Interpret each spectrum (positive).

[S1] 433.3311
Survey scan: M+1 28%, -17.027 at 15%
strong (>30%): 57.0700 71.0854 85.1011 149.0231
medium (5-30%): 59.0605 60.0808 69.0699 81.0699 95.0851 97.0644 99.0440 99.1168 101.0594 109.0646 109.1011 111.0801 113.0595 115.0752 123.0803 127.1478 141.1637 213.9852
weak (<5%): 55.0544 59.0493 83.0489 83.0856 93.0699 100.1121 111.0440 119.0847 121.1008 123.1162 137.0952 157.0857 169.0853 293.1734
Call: Tentatively CCCCCCCCCCOC(=O)c1ccccc1C(=O)OCCC(C)CC(C)(C)C or a related isomer (C27H44O4, [M+H]+). Class: Benzene and substituted derivatives. Estimated probability 0.52. Retention 11.9 min. Energy setting: 32.
Annotated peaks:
293.1734: C17H25O4+
169.0853: C9H13O3+
149.0231: C8H5O3+
141.1637: C10H21+
127.1478: C9H19+
119.0847: C9H11+
115.0752: C6H11O2+
113.0595: C6H9O2+
111.0801: C7H11O+
109.1011: C8H13+
109.0646: C7H9O+
101.0594: C5H9O2+
99.1168: C7H15+
99.0440: C5H7O2+
97.0644: C6H9O+
95.0851: C7H11+
85.1011: C6H13+
83.0856: C6H11+
81.0699: C6H9+
71.0854: C5H11+
69.0699: C5H9+
57.0700: C4H9+

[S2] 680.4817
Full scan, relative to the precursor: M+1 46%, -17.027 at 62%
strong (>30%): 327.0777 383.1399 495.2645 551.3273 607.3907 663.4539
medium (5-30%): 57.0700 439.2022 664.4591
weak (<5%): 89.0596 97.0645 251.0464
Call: Tentatively Tris(2,4-di-tert-butylphenyl)phosphate, CC(C)(C)c1ccc(OP(=O)(Oc2ccc(C(C)(C)C)cc2C(C)(C)C)Oc2ccc(C(C)(C)C)cc2C(C)(C)C)c(C(C)(C)C)c1 (C42H63O4P, [M+NH4]+). Estimated probability 0.54. Retention 11.9 min. Energy setting: 32.
Annotated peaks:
663.4539: C42H64O4P+ loss of NH3
607.3907: C38H56O4P+ loss of C4H11N
551.3273: C34H48O4P+
495.2645: C30H40O4P+
439.2022: C26H32O4P+
383.1399: C22H24O4P+
251.0464: C12H12O4P+
57.0700: C4H9+
Ranked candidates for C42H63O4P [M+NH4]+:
54% Tris(2,4-di-tert-butylphenyl)phosphate, CC(C)(C)c1ccc(OP(=O)(Oc2ccc(C(C)(C)C)cc2C(C)(C)C)Oc2ccc(C(C)(C)C)cc2C(C)(C)C)c(C(C)(C)C)c1
46% not listed

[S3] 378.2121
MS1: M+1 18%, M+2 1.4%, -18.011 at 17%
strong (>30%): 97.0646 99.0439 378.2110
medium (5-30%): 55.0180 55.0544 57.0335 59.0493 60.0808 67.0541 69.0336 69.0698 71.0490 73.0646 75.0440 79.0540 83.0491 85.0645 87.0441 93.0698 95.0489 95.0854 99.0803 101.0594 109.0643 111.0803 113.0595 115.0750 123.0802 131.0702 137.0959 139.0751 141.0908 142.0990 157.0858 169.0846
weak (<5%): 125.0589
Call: The ion is C17H32NO8+. This scan alone may not settle the call. Estimated probability 0.93. Retention 11.9 min. Energy setting: 32.
Annotated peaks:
378.2110: C17H32NO8+ precursor
169.0846: C9H13O3+
157.0858: C8H13O3+
141.0908: C8H13O2+
139.0751: C8H11O2+
137.0959: C9H13O+
131.0702: C6H11O3+
125.0589: C7H9O2+
115.0750: C6H11O2+
113.0595: C6H9O2+
111.0803: C7H11O+
109.0643: C7H9O+
101.0594: C5H9O2+
99.0803: C6H11O+
99.0439: C5H7O2+
97.0646: C6H9O+
95.0854: C7H11+
95.0489: C6H7O+
93.0698: C7H9+
87.0441: C4H7O2+
85.0645: C5H9O+
83.0491: C5H7O+
79.0540: C6H7+
75.0440: C3H7O2+
73.0646: C4H9O+
71.0490: C4H7O+
69.0698: C5H9+
69.0336: C4H5O+
67.0541: C5H7+
59.0493: C3H7O+
57.0335: C3H5O+
55.0544: C4H7+
55.0180: C3H3O+

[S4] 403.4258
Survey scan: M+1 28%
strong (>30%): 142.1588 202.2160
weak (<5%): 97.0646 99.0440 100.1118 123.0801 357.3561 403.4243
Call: Ion formula probably C24H55N2O2+. Estimated probability 0.58. Retention 11.9 min. Energy setting: 32.
Annotated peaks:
403.4243: C24H55N2O2+ precursor
202.2160: C12H28NO+
142.1588: C9H20N+
97.0646: C6H9O+

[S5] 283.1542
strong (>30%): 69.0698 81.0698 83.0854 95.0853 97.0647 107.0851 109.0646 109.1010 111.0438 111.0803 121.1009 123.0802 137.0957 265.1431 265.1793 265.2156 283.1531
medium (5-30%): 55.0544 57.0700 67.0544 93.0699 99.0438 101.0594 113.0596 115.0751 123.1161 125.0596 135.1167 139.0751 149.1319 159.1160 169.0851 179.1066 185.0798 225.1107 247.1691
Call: C15H23O5+; most likely C15H22O5 as [M+H]+. No structure assigned. Estimated probability 0.78. The spectrum may be mixed. Retention 11.9 min. Energy setting: 32.
Annotated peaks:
283.1531: C15H23O5+ precursor
265.1431: C15H21O4+ loss of H2O
225.1107: C12H17O4+ loss of C3H6O
185.0798: C9H13O4+ loss of C6H10O
179.1066: C11H15O2+
169.0851: C9H13O3+
159.1160: C12H15+
149.1319: C11H17+
139.0751: C8H11O2+
137.0957: C9H13O+
135.1167: C10H15+
125.0596: C7H9O2+
115.0751: C6H11O2+
113.0596: C6H9O2+
111.0803: C7H11O+
111.0438: C6H7O2+
109.1010: C8H13+
109.0646: C7H9O+
107.0851: C8H11+
101.0594: C5H9O2+
99.0438: C5H7O2+
97.0647: C6H9O+
95.0853: C7H11+
93.0699: C7H9+
83.0854: C6H11+
81.0698: C6H9+
69.0698: C5H9+
67.0544: C5H7+
57.0700: C4H9+
55.0544: C4H7+

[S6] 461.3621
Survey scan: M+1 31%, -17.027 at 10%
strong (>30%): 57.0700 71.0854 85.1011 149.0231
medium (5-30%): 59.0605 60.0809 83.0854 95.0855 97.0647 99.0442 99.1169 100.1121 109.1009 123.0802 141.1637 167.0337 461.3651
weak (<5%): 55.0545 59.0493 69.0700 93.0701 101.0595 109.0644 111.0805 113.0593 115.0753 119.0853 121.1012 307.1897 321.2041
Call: Tentatively CC(C)CCCCCCCCOC(=O)c1ccccc1C(=O)OCCCCCCCC(C)C or a related isomer (C29H48O4, [M+H]+). Class: Benzene and substituted derivatives. Estimated probability 0.51. Retention 11.9 min. Energy setting: 32.
Annotated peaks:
461.3651: C29H49O4+ precursor
167.0337: C8H7O4+
149.0231: C8H5O3+
141.1637: C10H21+
113.0593: C6H9O2+
111.0805: C7H11O+
109.1009: C8H13+
101.0595: C5H9O2+
99.1169: C7H15+
99.0442: C5H7O2+
97.0647: C6H9O+
95.0855: C7H11+
85.1011: C6H13+
83.0854: C6H11+
71.0854: C5H11+
69.0700: C5H9+
59.0493: C3H7O+
57.0700: C4H9+
Ranked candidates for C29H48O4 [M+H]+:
9% CC(C)CCCCCCCCOC(=O)c1ccccc1C(=O)OCCCCCCCC(C)C
8% 1-O-decyl 2-O-undecyl benzene-1,2-dicarboxylate, CCCCCCCCCCCOC(=O)c1ccccc1C(=O)OCCCCCCCCCC
5% CC(C)CCCCCCCCCCOC(=O)c1ccccc1C(=O)OCCCCCC(C)C
4% 1-O-decyl 2-O-(9-methyldecyl) benzene-1,2-dicarboxylate, CCCCCCCCCCOC(=O)c1ccccc1C(=O)OCCCCCCCCC(C)C
3% 2-O-(8-methylnonyl) 1-O-undecyl benzene-1,2-dicarboxylate, CCCCCCCCCCCOC(=O)c1ccccc1C(=O)OCCCCCCCC(C)C
71% not listed

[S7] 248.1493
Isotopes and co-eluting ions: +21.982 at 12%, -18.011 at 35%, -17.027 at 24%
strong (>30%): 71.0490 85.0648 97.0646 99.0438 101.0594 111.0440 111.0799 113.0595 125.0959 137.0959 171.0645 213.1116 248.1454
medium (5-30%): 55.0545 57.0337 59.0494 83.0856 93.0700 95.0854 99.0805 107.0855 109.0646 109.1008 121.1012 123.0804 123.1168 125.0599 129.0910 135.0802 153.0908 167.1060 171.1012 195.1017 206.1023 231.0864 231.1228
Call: Neutral losses: NH3 to 231.1228, H2O + NH3 to 213.1116, C3H6 to 206.1023. By mass alone: 129.0910 C7H13O2+, 109.1008 C8H13+, 95.0854 C7H11+, 83.0856 C6H11+, 59.0494 C3H7O+, 57.0337 C3H5O+, 55.0545 C4H7+. No formula scored well. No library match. Retention 11.9 min. Energy setting: 32.

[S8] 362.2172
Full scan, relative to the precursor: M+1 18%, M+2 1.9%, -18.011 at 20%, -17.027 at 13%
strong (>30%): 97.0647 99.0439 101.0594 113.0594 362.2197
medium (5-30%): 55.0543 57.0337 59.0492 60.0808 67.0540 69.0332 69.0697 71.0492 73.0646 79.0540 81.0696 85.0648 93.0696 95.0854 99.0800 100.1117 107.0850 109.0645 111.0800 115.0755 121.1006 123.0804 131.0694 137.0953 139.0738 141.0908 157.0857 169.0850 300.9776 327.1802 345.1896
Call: Neutral losses: NH3 to 345.1896. Tentative formulas, best first: C17H32NO7+ (100% of fragment height). If C17H32NO7+: fragments: 345.1896 C17H29O7+, 327.1802 C17H27O6+, 169.0850 C9H13O3+, 157.0857 C8H13O3+, 141.0908 C8H13O2+, 137.0953 C9H13O+, 131.0694 C6H11O3+, 115.0755 C6H11O2+, 113.0594 C6H9O2+, 111.0800 C7H11O+, 109.0645 C7H9O+, 107.0850 C8H11+, 101.0594 C5H9O2+, 99.0800 C6H11O+, 99.0439 C5H7O2+, 97.0647 C6H9O+, 95.0854 C7H11+, 93.0696 C7H9+, 85.0648 C5H9O+, 81.0696 C6H9+, 79.0540 C6H7+, 73.0646 C4H9O+, 71.0492 C4H7O+, 69.0697 C5H9+, 69.0332 C4H5O+, 67.0540 C5H7+, 59.0492 C3H7O+, 57.0337 C3H5O+, 55.0543 C4H7+. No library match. Retention 11.9 min. Energy setting: 32.

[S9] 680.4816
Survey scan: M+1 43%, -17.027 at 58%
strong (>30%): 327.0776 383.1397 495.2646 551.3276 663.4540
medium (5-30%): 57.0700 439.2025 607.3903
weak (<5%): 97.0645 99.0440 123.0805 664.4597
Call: Tentatively Tris(2,4-di-tert-butylphenyl)phosphate, CC(C)(C)c1ccc(OP(=O)(Oc2ccc(C(C)(C)C)cc2C(C)(C)C)Oc2ccc(C(C)(C)C)cc2C(C)(C)C)c(C(C)(C)C)c1 (C42H63O4P, [M+NH4]+). Estimated probability 0.54. Retention 12.0 min. Energy setting: 32.
Annotated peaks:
663.4540: C42H64O4P+ loss of NH3
607.3903: C38H56O4P+ loss of C4H11N
551.3276: C34H48O4P+
495.2646: C30H40O4P+
439.2025: C26H32O4P+
383.1397: C22H24O4P+
327.0776: C18H16O4P+
57.0700: C4H9+
Ranked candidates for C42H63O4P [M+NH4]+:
54% Tris(2,4-di-tert-butylphenyl)phosphate, CC(C)(C)c1ccc(OP(=O)(Oc2ccc(C(C)(C)C)cc2C(C)(C)C)Oc2ccc(C(C)(C)C)cc2C(C)(C)C)c(C(C)(C)C)c1
46% not listed

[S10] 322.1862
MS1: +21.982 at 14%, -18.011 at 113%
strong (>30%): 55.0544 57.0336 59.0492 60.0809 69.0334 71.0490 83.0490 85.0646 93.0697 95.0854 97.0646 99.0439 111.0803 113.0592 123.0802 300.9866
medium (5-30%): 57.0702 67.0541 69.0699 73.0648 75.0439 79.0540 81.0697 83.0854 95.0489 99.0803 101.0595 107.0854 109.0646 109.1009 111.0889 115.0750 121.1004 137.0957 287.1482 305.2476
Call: Ion formula probably C14H28NO7+. Estimated probability 0.90. Retention 12.0 min. Energy setting: 32.
Annotated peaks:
287.1482: C14H23O6+ loss of H2O + NH3
137.0957: C9H13O+
115.0750: C6H11O2+
113.0592: C6H9O2+
111.0803: C7H11O+
109.1009: C8H13+
109.0646: C7H9O+
107.0854: C8H11+
101.0595: C5H9O2+
99.0803: C6H11O+
99.0439: C5H7O2+
97.0646: C6H9O+
95.0854: C7H11+
95.0489: C6H7O+
93.0697: C7H9+
85.0646: C5H9O+
83.0854: C6H11+
83.0490: C5H7O+
81.0697: C6H9+
79.0540: C6H7+
75.0439: C3H7O2+
73.0648: C4H9O+
71.0490: C4H7O+
69.0699: C5H9+
69.0334: C4H5O+
67.0541: C5H7+
59.0492: C3H7O+
57.0702: C4H9+
57.0336: C3H5O+
55.0544: C4H7+

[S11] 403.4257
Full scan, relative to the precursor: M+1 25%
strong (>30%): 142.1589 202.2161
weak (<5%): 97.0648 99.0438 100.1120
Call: Ion formula probably C24H55N2O2+. Estimated probability 0.58. Retention 12.0 min. Energy setting: 32.
Annotated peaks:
202.2161: C12H28NO+
142.1589: C9H20N+
100.1120: C6H14N+
97.0648: C6H9O+

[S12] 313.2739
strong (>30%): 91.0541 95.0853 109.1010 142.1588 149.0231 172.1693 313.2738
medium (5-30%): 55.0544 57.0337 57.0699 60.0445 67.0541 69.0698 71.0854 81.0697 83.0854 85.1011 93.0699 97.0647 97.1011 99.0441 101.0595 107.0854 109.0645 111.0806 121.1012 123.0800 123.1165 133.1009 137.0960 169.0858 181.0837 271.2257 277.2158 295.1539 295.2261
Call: C19H37O3+; most likely C19H36O3 as [M+H]+. No structure assigned. Estimated probability 0.85. The spectrum may be mixed. Retention 12.0 min. Energy setting: 32.
Annotated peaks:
313.2738: C19H37O3+ precursor
271.2257: C16H31O3+ loss of C3H6
137.0960: C9H13O+
133.1009: C10H13+
111.0806: C7H11O+
109.1010: C8H13+
109.0645: C7H9O+
107.0854: C8H11+
101.0595: C5H9O2+
99.0441: C5H7O2+
97.1011: C7H13+
97.0647: C6H9O+
95.0853: C7H11+
93.0699: C7H9+
91.0541: C7H7+
85.1011: C6H13+
83.0854: C6H11+
81.0697: C6H9+
71.0854: C5H11+
69.0698: C5H9+
67.0541: C5H7+
57.0699: C4H9+
57.0337: C3H5O+
55.0544: C4H7+

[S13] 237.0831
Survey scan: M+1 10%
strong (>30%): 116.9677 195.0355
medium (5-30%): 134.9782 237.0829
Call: Probably not a sample metabolite as such: calcium adduct ion, CaC8H21O3S+. Estimated probability 0.93. Retention 12.1 min. Energy setting: 32.

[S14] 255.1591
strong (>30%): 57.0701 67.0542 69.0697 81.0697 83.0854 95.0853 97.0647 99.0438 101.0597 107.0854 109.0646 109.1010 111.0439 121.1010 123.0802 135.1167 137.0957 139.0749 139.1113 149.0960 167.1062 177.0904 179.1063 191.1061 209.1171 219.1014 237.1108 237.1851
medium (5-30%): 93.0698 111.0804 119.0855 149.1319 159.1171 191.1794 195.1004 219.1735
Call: C14H23O4+; most likely C14H22O4 as [M+H]+. No structure assigned. Estimated probability 0.78. The spectrum may be mixed. Retention 12.1 min. Energy setting: 32.
Annotated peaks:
209.1171: C12H17O3+ loss of C2H6O
195.1004: C11H15O3+ loss of C3H8O
191.1061: C12H15O2+ loss of C2H8O2
179.1063: C11H15O2+ loss of C3H8O2
177.0904: C11H13O2+ loss of C3H10O2
167.1062: C10H15O2+ loss of C4H8O2
159.1171: C12H15+ loss of C2H8O4
149.1319: C11H17+
149.0960: C10H13O+
139.1113: C9H15O+
139.0749: C8H11O2+
137.0957: C9H13O+
135.1167: C10H15+
119.0855: C9H11+
111.0804: C7H11O+
111.0439: C6H7O2+
109.1010: C8H13+
109.0646: C7H9O+
107.0854: C8H11+
101.0597: C5H9O2+
99.0438: C5H7O2+
97.0647: C6H9O+
95.0853: C7H11+
93.0698: C7H9+
83.0854: C6H11+
81.0697: C6H9+
69.0697: C5H9+
67.0542: C5H7+
57.0701: C4H9+

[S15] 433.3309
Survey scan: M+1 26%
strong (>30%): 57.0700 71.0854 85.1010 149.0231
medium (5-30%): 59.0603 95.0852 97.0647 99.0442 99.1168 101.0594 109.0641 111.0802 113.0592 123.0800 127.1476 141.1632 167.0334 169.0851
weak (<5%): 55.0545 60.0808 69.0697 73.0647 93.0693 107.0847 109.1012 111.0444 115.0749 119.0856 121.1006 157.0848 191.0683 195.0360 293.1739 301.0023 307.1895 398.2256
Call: Tentatively CCCCCCCCCCOC(=O)c1ccccc1C(=O)OCCC(C)CC(C)(C)C or a related isomer (C27H44O4, [M+H]+). Class: Benzene and substituted derivatives. Estimated probability 0.52. Retention 12.1 min. Energy setting: 32.
Annotated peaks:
169.0851: C9H13O3+
167.0334: C8H7O4+
157.0848: C8H13O3+
149.0231: C8H5O3+
141.1632: C10H21+
127.1476: C9H19+
115.0749: C6H11O2+
113.0592: C6H9O2+
111.0802: C7H11O+
109.1012: C8H13+
109.0641: C7H9O+
101.0594: C5H9O2+
99.1168: C7H15+
99.0442: C5H7O2+
97.0647: C6H9O+
95.0852: C7H11+
85.1010: C6H13+
71.0854: C5H11+
69.0697: C5H9+
57.0700: C4H9+

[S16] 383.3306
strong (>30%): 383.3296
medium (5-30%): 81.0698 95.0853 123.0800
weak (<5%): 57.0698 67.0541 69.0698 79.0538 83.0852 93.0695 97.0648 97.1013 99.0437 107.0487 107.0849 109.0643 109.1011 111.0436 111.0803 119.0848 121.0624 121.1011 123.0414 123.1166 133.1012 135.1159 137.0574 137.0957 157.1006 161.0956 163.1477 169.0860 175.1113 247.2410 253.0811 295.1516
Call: C27H43O+; most likely C27H42O as [M+H]+. No structure assigned. Estimated probability 0.70. The spectrum may be mixed. Retention 12.2 min. Energy setting: 32.
Annotated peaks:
383.3296: C27H43O+ precursor
247.2410: C18H31+
175.1113: C12H15O+
163.1477: C12H19+
161.0956: C11H13O+
157.1006: C12H13+
137.0957: C9H13O+
135.1159: C10H15+
133.1012: C10H13+
119.0848: C9H11+
111.0803: C7H11O+
109.1011: C8H13+
109.0643: C7H9O+
107.0849: C8H11+
107.0487: C7H7O+
97.1013: C7H13+
97.0648: C6H9O+
95.0853: C7H11+
93.0695: C7H9+
83.0852: C6H11+
81.0698: C6H9+
79.0538: C6H7+
69.0698: C5H9+
67.0541: C5H7+
57.0698: C4H9+
Ranked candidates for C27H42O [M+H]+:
48% Cholest-4,6-Dien-3-One, CC(C)CCCC(C)C1CCC2C3C=CC4=CC(=O)CCC4(C)C3CCC12C
17% 3,5-cholestadien-7-one, CC(C)CCCC(C)C1CCC2C3C(=O)C=C4C=CCCC4(C)C3CCC12C
12% CC(C)CCCC(C)C1CCC2C3=CC(=O)C45CC4CCC5(C)C3CCC21C
23% not listed

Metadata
Organism or sample type: Mus musculus
Acquired on: Thermo Q Exactive HF hybrid Orbitrap
Material: liver
Medium: standard chow diet
Title: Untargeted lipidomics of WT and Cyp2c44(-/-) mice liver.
